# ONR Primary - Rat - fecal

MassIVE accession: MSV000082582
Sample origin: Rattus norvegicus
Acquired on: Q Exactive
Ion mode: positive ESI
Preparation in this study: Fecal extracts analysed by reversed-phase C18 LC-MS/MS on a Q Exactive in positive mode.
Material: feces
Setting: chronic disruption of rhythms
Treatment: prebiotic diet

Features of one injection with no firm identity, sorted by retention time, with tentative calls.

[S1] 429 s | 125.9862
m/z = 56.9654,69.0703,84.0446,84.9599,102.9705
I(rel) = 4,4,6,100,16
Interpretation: Probably not a sample metabolite as such: calcium adduct ion, CaC3H4NO2+.

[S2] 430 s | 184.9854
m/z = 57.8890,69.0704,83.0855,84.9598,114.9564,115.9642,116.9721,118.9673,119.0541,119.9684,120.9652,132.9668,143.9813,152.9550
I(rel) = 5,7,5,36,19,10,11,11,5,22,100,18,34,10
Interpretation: Likely inorganic or metal-containing ion.

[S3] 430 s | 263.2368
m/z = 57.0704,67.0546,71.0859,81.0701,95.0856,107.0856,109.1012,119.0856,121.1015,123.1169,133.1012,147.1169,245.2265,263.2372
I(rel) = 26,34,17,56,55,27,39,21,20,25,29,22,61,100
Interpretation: Assigned ions: 245.2265 C18H29+, 95.0856 C7H11+, 81.0701 C6H9+. Composition C18H31O+; not identified further. Likely class: Fatty Acyls.

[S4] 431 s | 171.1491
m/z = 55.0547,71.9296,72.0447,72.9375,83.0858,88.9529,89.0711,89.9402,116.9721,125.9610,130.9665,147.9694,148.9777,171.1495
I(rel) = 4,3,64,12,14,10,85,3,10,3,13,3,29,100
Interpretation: Assigned ions: 89.0711 C3H9N2O+, 83.0858 C6H11+, 72.0447 C3H6NO+, 55.0547 C4H7+. [M+H]+ of C9H18N2O; best candidate, uncertain: 3-Cyclohexyl-1,1-dimethylurea, CN(C)C(=O)NC1CCCCC1.
Structure candidates for C9H18N2O [M+H]+, most likely first: 3-Cyclohexyl-1,1-dimethylurea, CN(C)C(=O)NC1CCCCC1, p=58%; something else, p=42%

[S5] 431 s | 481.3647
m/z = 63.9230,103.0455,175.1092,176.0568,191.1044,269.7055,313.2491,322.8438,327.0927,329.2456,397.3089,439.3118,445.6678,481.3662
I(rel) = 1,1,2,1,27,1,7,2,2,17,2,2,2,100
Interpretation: Fragment formulas: 329.2456 C20H34NaO2+, 191.1044 C10H16NaO2+. Best ion formula, uncertain: C30H50NaO3+.

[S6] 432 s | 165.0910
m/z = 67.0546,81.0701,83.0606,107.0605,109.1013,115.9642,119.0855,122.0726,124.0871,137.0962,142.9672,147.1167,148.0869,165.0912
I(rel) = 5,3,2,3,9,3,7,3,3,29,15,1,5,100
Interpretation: Assigned ions: 137.0962 C9H13O+, 109.1013 C8H13+. Ion C10H13O2+, likely [M+H]+ of C10H12O2; structure open.
Structure candidates for C10H12O2 [M+H]+, most likely first: Duroquinone, CC1=C(C)C(=O)C(C)=C(C)C1=O, p=37%; CC1=C2CCC(C)C=C2OC1=O, p=4%; something else, p=59%

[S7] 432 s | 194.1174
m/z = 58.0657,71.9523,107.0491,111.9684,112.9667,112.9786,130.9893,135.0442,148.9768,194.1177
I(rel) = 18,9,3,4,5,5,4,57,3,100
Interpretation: Fragment formulas: 135.0442 C8H7O2+, 107.0491 C7H7O+, 58.0657 C3H8N+. Ion C11H16NO2+, likely [M]+ of C11H16NO2; structure open.
Structure candidates for C11H16NO2 [M]+, most likely first: (4-carboxyphenyl)methyl-trimethylazanium, C[N+](C)(C)Cc1ccc(C(=O)O)cc1, p=48%; (3-carboxyphenyl)methyl-trimethylazanium, C[N+](C)(C)Cc1cccc(C(=O)O)c1, p=3%; something else, p=49%

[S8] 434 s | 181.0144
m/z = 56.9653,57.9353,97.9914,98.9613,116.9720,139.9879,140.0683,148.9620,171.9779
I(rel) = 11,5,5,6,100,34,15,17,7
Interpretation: Likely inorganic or metal-containing ion.

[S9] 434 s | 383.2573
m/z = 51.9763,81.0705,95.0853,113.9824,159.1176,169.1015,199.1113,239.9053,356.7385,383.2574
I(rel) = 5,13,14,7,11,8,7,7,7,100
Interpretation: Main product ions: 169.1015 C13H13+, 159.1176 C12H15+, 95.0853 C7H11+, 81.0705 C6H9+. Best ion formula, uncertain: C25H35O3+.
Structure candidates for C25H34O3 [M+H]+, most likely first: C=COC1(OC=C)CCC2(C)C(=CC=C3C2CCC2(C)C(C(C)=O)CCC32)C1, p=17%; something else, p=83%

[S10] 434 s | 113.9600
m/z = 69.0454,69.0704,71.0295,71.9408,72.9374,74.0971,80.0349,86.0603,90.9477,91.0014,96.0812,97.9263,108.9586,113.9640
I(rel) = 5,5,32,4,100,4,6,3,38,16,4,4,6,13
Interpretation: Likely inorganic or metal-containing ion. A better scan would help confirm this.

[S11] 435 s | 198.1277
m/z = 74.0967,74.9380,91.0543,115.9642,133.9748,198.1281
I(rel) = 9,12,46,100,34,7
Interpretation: Composition C14H16N+; not identified further. Some main peaks are unassigned, so the spectrum may be mixed.

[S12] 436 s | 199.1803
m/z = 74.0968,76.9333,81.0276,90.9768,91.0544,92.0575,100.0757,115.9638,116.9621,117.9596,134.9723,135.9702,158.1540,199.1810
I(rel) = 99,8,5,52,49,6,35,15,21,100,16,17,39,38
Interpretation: Best ion formula, uncertain: C11H23N2O+. A better scan would help confirm this.

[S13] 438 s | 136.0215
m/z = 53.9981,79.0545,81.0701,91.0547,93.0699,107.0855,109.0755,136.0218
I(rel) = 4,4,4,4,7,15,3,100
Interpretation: Best ion formula, uncertain: C7H6NS+.

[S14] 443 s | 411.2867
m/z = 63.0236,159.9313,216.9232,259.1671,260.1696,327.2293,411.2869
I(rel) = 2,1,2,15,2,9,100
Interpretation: Best ion formula, uncertain: C25H40NaO3+. A better scan would help confirm this.

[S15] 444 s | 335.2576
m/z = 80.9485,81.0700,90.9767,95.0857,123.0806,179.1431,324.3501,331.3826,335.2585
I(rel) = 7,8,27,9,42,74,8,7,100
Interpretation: Composition C21H35O3+; not identified further. A better scan would help confirm this.

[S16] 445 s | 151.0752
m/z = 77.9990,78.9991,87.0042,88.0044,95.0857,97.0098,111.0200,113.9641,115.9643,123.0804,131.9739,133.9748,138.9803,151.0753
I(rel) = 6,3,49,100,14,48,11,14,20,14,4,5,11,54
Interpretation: Composition C9H11O2+; not identified further. A better scan would help confirm this. Some main peaks are unassigned, so the spectrum may be mixed.

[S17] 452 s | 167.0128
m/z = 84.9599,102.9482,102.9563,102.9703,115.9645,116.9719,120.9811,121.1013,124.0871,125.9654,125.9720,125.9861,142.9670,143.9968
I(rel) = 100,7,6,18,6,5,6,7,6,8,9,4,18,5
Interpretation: Likely inorganic or metal-containing ion.

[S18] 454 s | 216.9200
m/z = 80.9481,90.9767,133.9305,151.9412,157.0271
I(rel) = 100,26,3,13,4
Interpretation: Likely inorganic or metal-containing ion.

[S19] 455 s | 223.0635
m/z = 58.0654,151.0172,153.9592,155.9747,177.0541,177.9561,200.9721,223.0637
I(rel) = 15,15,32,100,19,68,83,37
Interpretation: Likely inorganic or metal-containing ion.

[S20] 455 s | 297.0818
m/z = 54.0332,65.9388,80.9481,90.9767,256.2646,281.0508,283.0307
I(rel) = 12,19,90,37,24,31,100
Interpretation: Likely metal adduct ion. A better scan would help confirm this.

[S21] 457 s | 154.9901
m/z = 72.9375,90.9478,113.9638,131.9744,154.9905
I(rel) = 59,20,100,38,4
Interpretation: Likely inorganic or metal-containing ion.

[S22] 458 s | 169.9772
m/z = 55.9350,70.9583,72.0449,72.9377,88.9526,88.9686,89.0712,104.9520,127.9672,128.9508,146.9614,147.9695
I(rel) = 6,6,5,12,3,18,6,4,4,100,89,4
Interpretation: Likely inorganic or metal-containing ion.

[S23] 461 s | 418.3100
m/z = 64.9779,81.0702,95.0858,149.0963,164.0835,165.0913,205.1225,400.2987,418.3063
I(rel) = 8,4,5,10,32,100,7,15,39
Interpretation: By mass alone: 149.0963 C10H13O+, 95.0858 C7H11+.

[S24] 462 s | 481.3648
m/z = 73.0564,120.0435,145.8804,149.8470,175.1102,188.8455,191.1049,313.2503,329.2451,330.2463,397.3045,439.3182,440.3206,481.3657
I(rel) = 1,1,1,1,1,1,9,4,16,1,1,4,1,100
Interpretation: Fragments: 439.3182 C27H44NaO3+, 329.2451 C20H34NaO2+, 313.2503 C20H34NaO+, 191.1049 C10H16NaO2+. Best ion formula, uncertain: C30H50NaO3+.

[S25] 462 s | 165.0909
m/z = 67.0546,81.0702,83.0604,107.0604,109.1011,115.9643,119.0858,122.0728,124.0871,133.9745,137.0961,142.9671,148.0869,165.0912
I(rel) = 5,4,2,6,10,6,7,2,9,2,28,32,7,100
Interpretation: Peaks explained: 137.0961 C9H13O+, 119.0858 C9H11+, 109.1011 C8H13+, 67.0546 C5H7+. Ion C10H13O2+, likely [M+H]+ of C10H12O2; structure open.

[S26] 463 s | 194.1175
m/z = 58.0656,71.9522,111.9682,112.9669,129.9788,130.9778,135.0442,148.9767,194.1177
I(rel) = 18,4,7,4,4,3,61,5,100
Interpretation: Assigned ions: 135.0442 C8H7O2+, 58.0656 C3H8N+. Ion C11H16NO2+, likely [M]+ of C11H16NO2; structure open.
Structure candidates for C11H16NO2 [M]+, most likely first: (4-carboxyphenyl)methyl-trimethylazanium, C[N+](C)(C)Cc1ccc(C(=O)O)cc1, p=53%; something else, p=47%

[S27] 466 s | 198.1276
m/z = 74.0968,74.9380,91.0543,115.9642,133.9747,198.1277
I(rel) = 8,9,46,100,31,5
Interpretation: Composition C14H16N+; not identified further. Some main peaks are unassigned, so the spectrum may be mixed.

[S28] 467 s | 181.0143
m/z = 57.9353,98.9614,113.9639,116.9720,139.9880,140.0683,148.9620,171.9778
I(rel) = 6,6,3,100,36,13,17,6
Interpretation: Likely inorganic or metal-containing ion.

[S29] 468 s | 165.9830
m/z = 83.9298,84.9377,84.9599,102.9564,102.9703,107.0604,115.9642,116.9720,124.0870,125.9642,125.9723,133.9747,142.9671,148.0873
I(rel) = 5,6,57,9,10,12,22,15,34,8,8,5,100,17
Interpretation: Likely inorganic or metal-containing ion.
